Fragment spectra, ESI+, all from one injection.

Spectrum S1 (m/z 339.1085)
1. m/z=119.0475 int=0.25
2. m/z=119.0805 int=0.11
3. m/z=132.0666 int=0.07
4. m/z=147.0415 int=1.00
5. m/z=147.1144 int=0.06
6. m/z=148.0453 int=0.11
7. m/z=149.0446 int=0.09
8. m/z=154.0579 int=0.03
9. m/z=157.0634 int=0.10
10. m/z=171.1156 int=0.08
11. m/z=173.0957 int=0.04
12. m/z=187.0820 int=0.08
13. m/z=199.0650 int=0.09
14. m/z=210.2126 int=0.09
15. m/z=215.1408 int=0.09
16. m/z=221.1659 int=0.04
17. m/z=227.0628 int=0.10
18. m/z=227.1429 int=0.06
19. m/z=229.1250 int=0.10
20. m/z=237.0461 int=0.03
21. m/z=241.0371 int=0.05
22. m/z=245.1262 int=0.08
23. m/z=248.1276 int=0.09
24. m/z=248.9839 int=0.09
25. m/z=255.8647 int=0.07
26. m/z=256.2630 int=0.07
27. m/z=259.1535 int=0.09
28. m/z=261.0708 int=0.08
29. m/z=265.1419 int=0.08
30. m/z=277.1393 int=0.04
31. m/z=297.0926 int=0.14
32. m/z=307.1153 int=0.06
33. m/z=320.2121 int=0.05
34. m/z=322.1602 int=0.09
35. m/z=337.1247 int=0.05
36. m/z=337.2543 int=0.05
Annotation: Tentative composition C16H19O8+. Much of the strong signal is not assigned to this ion. Eluted at 2.7 min.

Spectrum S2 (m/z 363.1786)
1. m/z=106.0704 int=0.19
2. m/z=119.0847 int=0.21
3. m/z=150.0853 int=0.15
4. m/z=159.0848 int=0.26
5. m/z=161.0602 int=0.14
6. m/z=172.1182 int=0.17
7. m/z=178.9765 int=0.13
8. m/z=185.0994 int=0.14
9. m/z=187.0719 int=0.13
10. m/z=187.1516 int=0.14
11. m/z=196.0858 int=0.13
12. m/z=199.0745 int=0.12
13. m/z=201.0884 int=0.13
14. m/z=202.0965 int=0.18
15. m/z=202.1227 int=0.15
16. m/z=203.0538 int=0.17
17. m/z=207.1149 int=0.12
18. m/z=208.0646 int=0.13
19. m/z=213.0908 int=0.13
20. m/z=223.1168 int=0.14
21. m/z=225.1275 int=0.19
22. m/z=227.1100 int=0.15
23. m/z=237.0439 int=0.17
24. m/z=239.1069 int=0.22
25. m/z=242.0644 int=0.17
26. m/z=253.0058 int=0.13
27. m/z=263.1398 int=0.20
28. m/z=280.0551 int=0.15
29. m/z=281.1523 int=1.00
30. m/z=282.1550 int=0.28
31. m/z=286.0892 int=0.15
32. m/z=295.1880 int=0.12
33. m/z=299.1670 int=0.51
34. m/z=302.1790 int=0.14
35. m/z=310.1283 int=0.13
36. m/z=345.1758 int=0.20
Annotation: C20H27O6+; most likely C20H26O6 as [M+H]+. No structure assigned. Much of the strong signal is not assigned to this ion. Eluted at 3.0 min.

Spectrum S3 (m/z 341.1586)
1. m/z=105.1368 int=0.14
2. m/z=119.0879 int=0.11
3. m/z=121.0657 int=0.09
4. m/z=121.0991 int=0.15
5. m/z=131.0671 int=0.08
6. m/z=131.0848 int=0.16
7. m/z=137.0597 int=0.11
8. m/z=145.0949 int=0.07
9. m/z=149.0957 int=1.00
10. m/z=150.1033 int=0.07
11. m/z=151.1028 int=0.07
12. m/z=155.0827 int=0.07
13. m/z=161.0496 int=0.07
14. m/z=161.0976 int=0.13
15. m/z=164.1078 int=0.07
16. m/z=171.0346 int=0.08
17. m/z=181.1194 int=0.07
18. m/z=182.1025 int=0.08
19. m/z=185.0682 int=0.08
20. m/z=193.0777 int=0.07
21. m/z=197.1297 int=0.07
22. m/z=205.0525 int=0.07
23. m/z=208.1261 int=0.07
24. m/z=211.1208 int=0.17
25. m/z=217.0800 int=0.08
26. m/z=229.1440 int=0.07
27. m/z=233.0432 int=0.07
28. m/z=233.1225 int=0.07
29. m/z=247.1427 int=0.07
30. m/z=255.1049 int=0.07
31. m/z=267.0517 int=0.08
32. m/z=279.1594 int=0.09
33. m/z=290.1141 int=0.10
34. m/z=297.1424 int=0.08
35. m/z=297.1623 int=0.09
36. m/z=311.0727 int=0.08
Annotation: Tentative composition C17H25O7+. Eluted at 3.6 min.
Annotated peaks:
  m/z 121.0657 C8H9O+
  m/z 131.0848 C10H11+
  m/z 137.0597 C8H9O2+
  m/z 149.0957 C10H13O+
  m/z 229.1440 C12H21O4+
  m/z 279.1594 C16H23O4+ (loss of CH2O3)

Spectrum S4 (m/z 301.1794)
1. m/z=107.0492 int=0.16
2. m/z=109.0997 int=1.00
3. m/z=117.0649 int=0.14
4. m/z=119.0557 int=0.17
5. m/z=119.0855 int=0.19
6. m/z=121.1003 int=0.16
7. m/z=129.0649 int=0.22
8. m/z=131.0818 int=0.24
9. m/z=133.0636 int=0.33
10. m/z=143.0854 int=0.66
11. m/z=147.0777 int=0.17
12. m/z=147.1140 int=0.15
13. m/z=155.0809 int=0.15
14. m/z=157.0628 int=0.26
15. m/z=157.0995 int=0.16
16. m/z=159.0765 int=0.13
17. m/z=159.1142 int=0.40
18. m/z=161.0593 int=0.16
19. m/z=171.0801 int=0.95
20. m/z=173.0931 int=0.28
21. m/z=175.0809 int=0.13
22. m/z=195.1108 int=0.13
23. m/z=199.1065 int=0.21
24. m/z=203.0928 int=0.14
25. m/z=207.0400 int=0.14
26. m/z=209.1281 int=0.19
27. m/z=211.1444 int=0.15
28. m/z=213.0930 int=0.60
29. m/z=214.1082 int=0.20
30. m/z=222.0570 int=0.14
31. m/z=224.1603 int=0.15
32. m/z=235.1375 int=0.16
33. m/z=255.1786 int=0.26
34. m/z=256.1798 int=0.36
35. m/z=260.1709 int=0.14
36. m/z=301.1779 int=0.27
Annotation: Composition C19H25O3+; not identified further. Much of the strong signal is not assigned to this ion. Eluted at 3.9 min.

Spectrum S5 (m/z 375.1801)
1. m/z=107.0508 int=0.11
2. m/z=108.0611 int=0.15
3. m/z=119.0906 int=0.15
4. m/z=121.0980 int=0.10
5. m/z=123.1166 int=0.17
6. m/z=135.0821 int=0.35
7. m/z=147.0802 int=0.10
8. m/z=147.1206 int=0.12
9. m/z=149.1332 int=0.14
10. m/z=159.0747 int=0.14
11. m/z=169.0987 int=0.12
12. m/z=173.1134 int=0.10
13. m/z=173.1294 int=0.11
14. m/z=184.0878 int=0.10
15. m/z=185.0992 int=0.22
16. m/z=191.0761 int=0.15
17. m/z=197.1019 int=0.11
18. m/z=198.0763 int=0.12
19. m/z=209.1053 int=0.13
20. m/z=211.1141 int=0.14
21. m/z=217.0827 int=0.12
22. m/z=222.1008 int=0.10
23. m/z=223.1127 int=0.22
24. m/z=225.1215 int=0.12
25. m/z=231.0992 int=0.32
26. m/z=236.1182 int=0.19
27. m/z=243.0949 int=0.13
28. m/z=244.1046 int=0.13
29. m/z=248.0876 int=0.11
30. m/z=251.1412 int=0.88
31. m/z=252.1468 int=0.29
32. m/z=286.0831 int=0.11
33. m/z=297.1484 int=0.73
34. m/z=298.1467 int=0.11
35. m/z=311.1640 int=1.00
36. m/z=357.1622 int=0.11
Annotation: C21H27O6+; most likely C21H26O6 as [M+H]+. No structure assigned. Eluted at 4.0 min.

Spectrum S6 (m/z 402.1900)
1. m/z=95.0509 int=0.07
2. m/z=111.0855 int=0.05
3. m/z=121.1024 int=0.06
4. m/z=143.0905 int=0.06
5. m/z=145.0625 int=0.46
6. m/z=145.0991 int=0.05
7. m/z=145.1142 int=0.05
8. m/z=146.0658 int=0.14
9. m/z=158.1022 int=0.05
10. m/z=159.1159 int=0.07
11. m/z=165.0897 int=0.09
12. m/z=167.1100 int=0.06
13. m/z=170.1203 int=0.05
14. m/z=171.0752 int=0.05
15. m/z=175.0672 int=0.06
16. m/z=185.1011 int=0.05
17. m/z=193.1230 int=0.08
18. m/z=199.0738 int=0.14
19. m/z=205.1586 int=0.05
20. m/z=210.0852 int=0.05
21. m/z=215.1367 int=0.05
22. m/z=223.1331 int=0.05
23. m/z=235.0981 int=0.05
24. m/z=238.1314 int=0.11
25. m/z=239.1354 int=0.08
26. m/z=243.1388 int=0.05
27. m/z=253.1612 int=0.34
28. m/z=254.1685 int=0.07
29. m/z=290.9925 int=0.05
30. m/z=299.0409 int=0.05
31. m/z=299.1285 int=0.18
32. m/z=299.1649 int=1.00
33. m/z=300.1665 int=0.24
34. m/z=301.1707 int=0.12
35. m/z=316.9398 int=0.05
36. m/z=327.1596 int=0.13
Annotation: Tentative composition C22H28NO6+. Eluted at 4.2 min.
Annotated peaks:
  m/z 121.1024 C9H13+
  m/z 159.1159 C12H15+
  m/z 165.0897 C10H13O2+
  m/z 193.1230 C12H17O2+
  m/z 199.0738 C13H11O2+
  m/z 205.1586 C14H21O+
  m/z 223.1331 C13H19O3+
  m/z 235.0981 C13H15O4+
  m/z 243.1388 C16H19O2+
  m/z 299.1285 C18H19O4+
  m/z 299.1649 C19H23O3+
  m/z 327.1596 C20H23O4+ (loss of C2H5NO2)

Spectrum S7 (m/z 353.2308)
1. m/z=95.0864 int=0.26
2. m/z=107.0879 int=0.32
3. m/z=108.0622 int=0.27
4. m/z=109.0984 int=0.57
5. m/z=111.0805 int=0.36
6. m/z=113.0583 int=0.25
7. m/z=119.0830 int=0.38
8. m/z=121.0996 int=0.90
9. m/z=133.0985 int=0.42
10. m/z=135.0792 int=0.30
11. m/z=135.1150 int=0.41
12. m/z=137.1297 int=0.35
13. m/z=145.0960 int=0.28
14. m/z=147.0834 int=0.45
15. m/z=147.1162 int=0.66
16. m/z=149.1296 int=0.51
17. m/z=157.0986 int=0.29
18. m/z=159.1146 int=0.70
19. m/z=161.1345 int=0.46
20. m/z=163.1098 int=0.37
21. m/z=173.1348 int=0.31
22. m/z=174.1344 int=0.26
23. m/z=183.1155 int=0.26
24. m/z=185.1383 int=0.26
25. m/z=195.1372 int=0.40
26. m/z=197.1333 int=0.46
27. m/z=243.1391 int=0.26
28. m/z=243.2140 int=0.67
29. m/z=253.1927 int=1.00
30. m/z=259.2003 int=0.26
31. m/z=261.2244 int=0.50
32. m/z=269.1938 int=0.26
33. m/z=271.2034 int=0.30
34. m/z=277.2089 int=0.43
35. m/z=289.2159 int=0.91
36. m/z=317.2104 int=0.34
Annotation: C20H33O5+; most likely C20H32O5 as [M+H]+. No structure assigned. Much of the strong signal is not assigned to this ion. Eluted at 4.2 min.

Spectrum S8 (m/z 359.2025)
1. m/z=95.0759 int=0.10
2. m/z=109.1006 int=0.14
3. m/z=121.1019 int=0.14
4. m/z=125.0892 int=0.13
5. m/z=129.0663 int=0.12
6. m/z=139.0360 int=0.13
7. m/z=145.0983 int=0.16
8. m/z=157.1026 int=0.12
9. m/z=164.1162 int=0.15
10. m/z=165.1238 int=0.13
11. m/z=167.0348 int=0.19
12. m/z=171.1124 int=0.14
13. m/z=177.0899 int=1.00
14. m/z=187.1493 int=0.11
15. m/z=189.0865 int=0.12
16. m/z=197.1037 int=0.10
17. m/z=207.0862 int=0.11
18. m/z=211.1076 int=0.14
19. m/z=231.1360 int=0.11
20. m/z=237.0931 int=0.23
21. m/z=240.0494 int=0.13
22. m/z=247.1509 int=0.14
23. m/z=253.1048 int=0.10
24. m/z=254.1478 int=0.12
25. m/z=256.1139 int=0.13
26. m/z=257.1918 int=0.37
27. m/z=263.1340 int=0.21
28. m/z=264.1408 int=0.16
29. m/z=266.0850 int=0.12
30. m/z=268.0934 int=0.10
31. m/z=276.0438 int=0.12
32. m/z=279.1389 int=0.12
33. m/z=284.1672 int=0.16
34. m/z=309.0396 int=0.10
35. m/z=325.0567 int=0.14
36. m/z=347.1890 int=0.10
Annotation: Small ions: 121.1019 C9H13+. Eluted at 4.2 min.

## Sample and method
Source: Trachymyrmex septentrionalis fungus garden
Acquired on: maXis
Preparation in this study: Fungus gardens extracted with dichloromethane:methanol 2:1; UltiMate 3000 UPLC, Kinetex C18 1.7 um 50x2.1 mm column, maXis Q-TOF, ESI positive.
Material: fungus garden
Latitude and longitude as deposited: 34.58 N, 78.45 W
Method: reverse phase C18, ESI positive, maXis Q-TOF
Extract: dichloromethane-methanol 2:1
Project: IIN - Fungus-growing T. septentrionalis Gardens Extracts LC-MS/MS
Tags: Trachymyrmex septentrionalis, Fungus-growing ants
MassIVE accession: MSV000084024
